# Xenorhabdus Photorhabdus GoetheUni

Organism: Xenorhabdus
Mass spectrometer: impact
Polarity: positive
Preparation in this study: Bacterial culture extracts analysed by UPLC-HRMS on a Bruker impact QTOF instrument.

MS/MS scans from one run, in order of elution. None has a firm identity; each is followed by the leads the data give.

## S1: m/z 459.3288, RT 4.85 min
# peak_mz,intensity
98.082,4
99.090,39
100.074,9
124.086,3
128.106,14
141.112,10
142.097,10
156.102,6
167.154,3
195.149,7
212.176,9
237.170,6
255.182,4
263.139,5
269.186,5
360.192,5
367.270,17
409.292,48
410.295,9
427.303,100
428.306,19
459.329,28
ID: Losses from the precursor: CH4O to 427.303. Fragments with one fitting formula: 156.102 C8H14NO2+, 99.090 C5H11N2+.

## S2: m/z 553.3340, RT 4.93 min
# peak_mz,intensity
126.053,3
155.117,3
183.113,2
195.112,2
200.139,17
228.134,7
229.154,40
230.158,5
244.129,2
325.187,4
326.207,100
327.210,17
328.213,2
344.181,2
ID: Tentatively CCC(C)C(NC(=O)C(N)CC(N)=O)C(=O)N1CCCC1C(=O)N1CCCC1C(=O)NC(CC(C)C)C(=O)O or a related isomer (C26H44N6O7, [M+H]+). A better scan would help confirm this.
Ranked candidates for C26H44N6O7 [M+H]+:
CCC(C)C(NC(=O)C(N)CC(N)=O)C(=O)N1CCCC1C(=O)N1CCCC1C(=O)NC(CC(C)C)C(=O)O 0.28
CCC(C)C(NC(=O)C1CCCN1C(=O)C1CCCN1C(=O)C(NC(=O)C(N)CC(N)=O)C(C)CC)C(=O)O (in silico) 0.08
something else 0.64

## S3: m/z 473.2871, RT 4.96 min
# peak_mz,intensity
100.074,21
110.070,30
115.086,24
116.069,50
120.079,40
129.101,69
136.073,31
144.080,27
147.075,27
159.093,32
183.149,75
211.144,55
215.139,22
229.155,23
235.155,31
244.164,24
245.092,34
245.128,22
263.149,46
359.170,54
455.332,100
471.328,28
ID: Fragments with one fitting formula: 116.069 C5H10NO2+, 115.086 C5H11N2O+.

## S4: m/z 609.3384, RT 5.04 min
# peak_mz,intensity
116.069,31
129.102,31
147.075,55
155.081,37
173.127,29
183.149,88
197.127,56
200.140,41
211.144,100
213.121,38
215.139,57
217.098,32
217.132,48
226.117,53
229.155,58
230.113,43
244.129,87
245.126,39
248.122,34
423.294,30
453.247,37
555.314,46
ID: Fragments with one fitting formula: 116.069 C5H10NO2+.

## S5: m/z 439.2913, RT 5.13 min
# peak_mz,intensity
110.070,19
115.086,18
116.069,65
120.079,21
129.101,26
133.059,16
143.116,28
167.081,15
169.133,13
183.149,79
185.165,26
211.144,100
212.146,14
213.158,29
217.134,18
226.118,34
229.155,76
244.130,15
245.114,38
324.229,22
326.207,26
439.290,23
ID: C22H39N4O5+; most likely C22H38N4O5 as [M+H]+. No structure assigned. A better scan would help confirm this.
Peaks:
110.070 C5H8N3+
115.086 C5H11N2O+
116.069 C5H10NO2+
120.079 C8H10N+
129.101 C6H13N2O+
133.059 C4H9N2O3+
143.116 C7H15N2O+
167.081 C8H11N2O2+
169.133 C9H17N2O+
183.149 C10H19N2O+
185.165 C10H21N2O+
213.158 C11H21N2O2+
217.134 C13H17N2O+
226.118 C10H16N3O3+
439.290 C22H39N4O5+ precursor

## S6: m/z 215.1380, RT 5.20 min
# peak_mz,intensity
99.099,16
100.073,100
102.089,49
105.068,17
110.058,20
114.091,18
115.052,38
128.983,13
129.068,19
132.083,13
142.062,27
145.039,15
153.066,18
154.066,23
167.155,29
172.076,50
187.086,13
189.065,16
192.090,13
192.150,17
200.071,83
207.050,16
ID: No confident match or formula.

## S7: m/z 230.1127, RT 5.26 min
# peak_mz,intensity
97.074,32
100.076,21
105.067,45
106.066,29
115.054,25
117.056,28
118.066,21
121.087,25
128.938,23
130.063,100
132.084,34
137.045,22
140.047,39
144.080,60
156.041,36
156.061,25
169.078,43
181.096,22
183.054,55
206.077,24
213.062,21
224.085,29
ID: Not annotated.

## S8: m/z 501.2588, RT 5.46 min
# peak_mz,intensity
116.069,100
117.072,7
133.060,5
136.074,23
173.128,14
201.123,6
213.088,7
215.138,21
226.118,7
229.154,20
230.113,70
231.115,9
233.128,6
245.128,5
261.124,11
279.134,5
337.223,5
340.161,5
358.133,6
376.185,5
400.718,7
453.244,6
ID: Best ion formula, uncertain: C21H37N6O8+. This spectrum alone may not be enough to confirm it.
Peaks:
116.069 C5H10NO2+
133.060 C4H9N2O3+
136.074 C8H10NO+
173.128 C8H17N2O2+
201.123 C9H17N2O3+
215.138 C10H19N2O3+
376.185 C19H26N3O5+
453.244 C20H33N6O6+ loss of CH4O2

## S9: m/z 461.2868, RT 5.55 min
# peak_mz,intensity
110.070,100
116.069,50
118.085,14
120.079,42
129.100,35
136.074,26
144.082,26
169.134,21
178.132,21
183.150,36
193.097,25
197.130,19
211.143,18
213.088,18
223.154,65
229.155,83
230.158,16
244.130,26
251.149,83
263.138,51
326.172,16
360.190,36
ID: Fragments with one fitting formula: 169.134 C9H17N2O+, 118.085 C5H12NO2+, 116.069 C5H10NO2+.

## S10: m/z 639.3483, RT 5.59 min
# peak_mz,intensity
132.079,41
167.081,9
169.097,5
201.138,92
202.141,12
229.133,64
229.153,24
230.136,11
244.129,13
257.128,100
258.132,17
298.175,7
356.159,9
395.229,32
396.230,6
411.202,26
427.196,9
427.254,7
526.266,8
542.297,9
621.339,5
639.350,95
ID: C33H47N6O7+; most likely C33H46N6O7 as [M+H]+. No structure assigned.
Peaks:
132.079 C9H10N+
167.081 C8H11N2O2+
169.097 C8H13N2O2+
201.138 C13H17N2+
229.133 C14H17N2O+
229.153 C11H21N2O3+
411.202 C22H27N4O4+
427.196 C22H27N4O5+
542.297 C28H40N5O6+ loss of C5H7NO
621.339 C33H45N6O6+ loss of H2O
639.350 C33H47N6O7+ precursor

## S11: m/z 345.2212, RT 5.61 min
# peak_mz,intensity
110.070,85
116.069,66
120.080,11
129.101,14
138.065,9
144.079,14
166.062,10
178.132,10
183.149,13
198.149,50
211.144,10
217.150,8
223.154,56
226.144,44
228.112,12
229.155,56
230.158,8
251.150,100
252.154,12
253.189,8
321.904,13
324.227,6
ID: Fragments with one fitting formula: 116.069 C5H10NO2+.

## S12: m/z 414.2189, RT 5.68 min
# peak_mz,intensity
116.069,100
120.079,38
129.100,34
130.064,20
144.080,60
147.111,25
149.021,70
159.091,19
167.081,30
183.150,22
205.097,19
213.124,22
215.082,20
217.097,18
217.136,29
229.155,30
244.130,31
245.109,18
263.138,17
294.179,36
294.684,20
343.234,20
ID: Ranked ion formulas (unconfirmed): C23H32N3O2S+, score 0.17. Fragments with one fitting formula: 116.069 C5H10NO2+.

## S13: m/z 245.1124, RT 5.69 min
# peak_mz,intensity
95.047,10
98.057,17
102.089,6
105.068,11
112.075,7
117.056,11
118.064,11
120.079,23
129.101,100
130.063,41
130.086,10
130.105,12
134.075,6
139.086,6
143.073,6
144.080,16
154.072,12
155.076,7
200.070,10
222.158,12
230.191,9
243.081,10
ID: Best ion formula, uncertain: C10H17N2O5+. This spectrum alone may not be enough to confirm it.
Peaks:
95.047 C6H7O+
102.089 C5H12NO+
105.068 C8H9+
112.075 C6H10NO+
118.064 C8H8N+
120.079 C8H10N+
129.101 C6H13N2O+
130.063 C9H8N+
130.086 C6H12NO2+
139.086 C7H11N2O+

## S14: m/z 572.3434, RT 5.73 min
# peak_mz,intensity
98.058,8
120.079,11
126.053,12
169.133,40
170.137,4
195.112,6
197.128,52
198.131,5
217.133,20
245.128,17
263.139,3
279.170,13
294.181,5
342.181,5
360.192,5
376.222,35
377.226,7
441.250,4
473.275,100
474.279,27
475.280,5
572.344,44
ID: Tentatively CC(C)CC(NC(=O)C(Cc1ccccc1)NC(=O)C1CCCN1C(=O)C1CCCN1C(=O)C(N)C(C)C)C(=O)O or a related isomer (C30H45N5O6, [M+H]+).
Peaks:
98.058 C5H8NO+
120.079 C8H10N+
126.053 C6H8NO2+
169.133 C9H17N2O+
195.112 C10H15N2O2+
197.128 C10H17N2O2+
217.133 C13H17N2O+
342.181 C19H24N3O3+
360.192 C19H26N3O4+
473.275 C25H37N4O5+ loss of C5H9NO
572.344 C30H46N5O6+ precursor
Ranked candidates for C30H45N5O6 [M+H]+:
CC(C)CC(NC(=O)C(Cc1ccccc1)NC(=O)C1CCCN1C(=O)C1CCCN1C(=O)C(N)C(C)C)C(=O)O 0.56
CCC(C)C(NC(=O)C(Cc1ccccc1)NC(=O)C1CCCN1C(=O)C1CCCN1C(=O)C(N)C(C)C)C(=O)O (in silico) 0.05
something else 0.39

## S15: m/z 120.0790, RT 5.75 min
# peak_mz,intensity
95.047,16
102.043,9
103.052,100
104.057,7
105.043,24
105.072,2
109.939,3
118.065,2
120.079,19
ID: Best ion formula, uncertain: C8H10N+. May be an in-source fragment.
Peaks:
103.052 C8H7+ loss of NH3
120.079 C8H10N+ precursor

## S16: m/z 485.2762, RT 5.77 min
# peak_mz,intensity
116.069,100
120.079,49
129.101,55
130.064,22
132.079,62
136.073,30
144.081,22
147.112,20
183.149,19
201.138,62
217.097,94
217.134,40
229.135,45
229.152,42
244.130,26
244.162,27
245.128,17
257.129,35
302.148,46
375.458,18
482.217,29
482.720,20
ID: Best ion formula, uncertain: C26H37N4O5+. A better scan would help confirm this.
Peaks:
116.069 C5H10NO2+
120.079 C8H10N+
129.101 C6H13N2O+
130.064 C9H8N+
132.079 C9H10N+
136.073 C8H10NO+
147.112 C6H15N2O2+
183.149 C10H19N2O+
201.138 C13H17N2+
229.152 C11H21N2O3+
244.130 C15H18NO2+
244.162 C11H22N3O3+
302.148 C16H20N3O3+

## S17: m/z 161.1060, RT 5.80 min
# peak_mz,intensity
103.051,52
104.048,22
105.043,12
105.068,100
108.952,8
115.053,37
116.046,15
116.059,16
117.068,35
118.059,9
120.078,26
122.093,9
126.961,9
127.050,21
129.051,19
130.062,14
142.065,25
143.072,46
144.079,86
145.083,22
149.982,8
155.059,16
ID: C10H13N2+; most likely C10H12N2 as [M+H]+. No structure assigned.
Peaks:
103.051 C8H7+ loss of C2H6N2
104.048 C7H6N+ loss of C3H7N
105.043 C6H5N2+ loss of C4H8
105.068 C8H9+ loss of C2H4N2
115.053 C9H7+ loss of CH6N2
117.068 C9H9+ loss of CH4N2
120.078 C8H10N+ loss of C2H3N
Ranked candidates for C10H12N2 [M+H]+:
Anatabine, C1=CCC(c2cccnc2)NC1 0.07
Tryptamine, NCCc1c[nH]c2ccccc12 0.05
2-(1H-indol-2-yl)ethanamine, NCCc1cc2ccccc2[nH]1 0.03
something else 0.85

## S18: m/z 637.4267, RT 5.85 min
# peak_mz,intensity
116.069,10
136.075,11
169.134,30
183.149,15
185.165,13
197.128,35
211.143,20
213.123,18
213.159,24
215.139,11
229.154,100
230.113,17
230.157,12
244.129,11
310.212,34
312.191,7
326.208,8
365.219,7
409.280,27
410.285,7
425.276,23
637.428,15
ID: C32H57N6O7+; most likely C32H56N6O7 as [M+H]+. No structure assigned.
Peaks:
116.069 C5H10NO2+
136.075 C8H10NO+
169.134 C9H17N2O+
183.149 C10H19N2O+
185.165 C10H21N2O+
211.143 C11H19N2O2+
213.159 C11H21N2O2+
230.113 C9H16N3O4+
365.219 C18H29N4O4+
409.280 C21H37N4O4+
425.276 C21H37N4O5+
637.428 C32H57N6O7+ precursor

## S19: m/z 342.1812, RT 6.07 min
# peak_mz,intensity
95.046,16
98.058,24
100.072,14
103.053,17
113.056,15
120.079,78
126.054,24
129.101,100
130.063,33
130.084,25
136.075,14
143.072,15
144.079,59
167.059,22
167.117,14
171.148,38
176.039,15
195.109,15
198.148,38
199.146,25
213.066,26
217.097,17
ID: Ranked ion formulas (unconfirmed): C19H24N3O3+, score 0.22.

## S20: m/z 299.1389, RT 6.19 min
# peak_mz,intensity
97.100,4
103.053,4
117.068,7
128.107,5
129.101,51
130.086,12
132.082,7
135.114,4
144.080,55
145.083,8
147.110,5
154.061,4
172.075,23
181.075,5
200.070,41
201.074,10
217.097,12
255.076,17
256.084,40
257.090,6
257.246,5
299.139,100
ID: Ranked ion formulas (unconfirmed): C17H19N2O3+, score 0.39. Losses from the precursor: C3H6 to 257.090. Fragments with one fitting formula: 147.110 C6H15N2O2+, 97.100 C7H13+.

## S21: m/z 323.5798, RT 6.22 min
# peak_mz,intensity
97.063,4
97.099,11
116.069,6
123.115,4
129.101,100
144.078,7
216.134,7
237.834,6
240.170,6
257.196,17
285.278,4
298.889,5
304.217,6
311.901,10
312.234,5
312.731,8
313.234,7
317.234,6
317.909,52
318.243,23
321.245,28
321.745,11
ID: Fragments with one fitting formula: 116.069 C5H10NO2+, 97.099 C7H13+.

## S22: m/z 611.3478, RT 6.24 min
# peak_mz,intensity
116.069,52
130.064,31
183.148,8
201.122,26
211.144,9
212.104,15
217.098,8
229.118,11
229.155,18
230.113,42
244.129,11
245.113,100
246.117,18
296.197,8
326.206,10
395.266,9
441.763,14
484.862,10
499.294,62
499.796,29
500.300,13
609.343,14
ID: Fragments with one fitting formula: 116.069 C5H10NO2+.
